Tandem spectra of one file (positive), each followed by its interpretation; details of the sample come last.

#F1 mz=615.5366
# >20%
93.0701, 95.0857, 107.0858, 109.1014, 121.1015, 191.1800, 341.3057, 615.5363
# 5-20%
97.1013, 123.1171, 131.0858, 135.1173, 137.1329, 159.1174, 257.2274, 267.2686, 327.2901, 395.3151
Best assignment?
Fragment formulas: 341.3057 C21H41O3+, 95.0857 C7H11+. Best ion formula, uncertain: C40H71O4+. Class: Glycerolipids. Retention time: 1065 s.

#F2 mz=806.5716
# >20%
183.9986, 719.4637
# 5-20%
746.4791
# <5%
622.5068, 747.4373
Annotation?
Best ion formula, uncertain: C46H81NO8P+. This scan alone may not settle the call. Retention time: 1068 s.

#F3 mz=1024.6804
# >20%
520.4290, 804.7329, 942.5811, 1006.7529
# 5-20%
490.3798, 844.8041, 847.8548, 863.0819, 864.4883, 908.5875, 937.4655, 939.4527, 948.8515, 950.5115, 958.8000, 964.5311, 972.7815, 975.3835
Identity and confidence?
Best ion formula, uncertain: C52H98NO18+. This scan alone may not settle the call. Much of the strong signal is not assigned to this ion. Retention time: 1075 s.

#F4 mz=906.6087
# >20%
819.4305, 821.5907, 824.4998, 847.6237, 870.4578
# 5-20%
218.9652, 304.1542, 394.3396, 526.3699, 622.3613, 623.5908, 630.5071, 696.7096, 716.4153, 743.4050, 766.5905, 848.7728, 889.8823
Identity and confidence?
Best ion formula, uncertain: C47H89NO13P+. Much of the strong signal is not assigned to this ion. Retention time: 1079 s.

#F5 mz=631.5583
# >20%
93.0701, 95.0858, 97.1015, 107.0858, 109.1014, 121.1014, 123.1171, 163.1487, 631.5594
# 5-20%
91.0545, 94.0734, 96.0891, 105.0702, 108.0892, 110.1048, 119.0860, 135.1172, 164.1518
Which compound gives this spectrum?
Fragments with one fitting formula: 121.1014 C9H13+, 109.1014 C8H13+, 107.0858 C8H11+, 95.0858 C7H11+, 93.0701 C7H9+. Retention time: 1087 s.

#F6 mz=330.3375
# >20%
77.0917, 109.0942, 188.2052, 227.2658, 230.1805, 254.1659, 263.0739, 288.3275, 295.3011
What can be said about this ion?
Neutral losses: H2O + NH3 to 295.3011, C2H2O to 288.3275. Composition C20H44NO2+; not identified further. Much of the strong signal is not assigned to this ion. Retention time: 1089 s.

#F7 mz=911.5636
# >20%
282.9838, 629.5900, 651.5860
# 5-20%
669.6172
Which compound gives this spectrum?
A weak lead: PI 38:3, C47H85O13P, [M+Na]+. This scan alone may not settle the call. Retention time: 1091 s.

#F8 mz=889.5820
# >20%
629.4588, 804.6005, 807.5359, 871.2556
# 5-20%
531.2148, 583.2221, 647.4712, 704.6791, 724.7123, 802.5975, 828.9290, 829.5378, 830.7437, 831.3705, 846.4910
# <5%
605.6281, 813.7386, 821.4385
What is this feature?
Best ion formula, uncertain: C47H86O13P+. This scan alone may not settle the call. Retention time: 1091 s.

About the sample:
Species: Homo sapiens
Acquired on: LTQ Orbitrap Velos
Study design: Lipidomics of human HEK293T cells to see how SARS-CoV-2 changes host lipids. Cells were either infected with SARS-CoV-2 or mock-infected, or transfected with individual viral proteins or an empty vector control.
Time: 48 h
Strain: HEK293T
Material: cells
Treatment: viral protein ORF3a plasmid
Title: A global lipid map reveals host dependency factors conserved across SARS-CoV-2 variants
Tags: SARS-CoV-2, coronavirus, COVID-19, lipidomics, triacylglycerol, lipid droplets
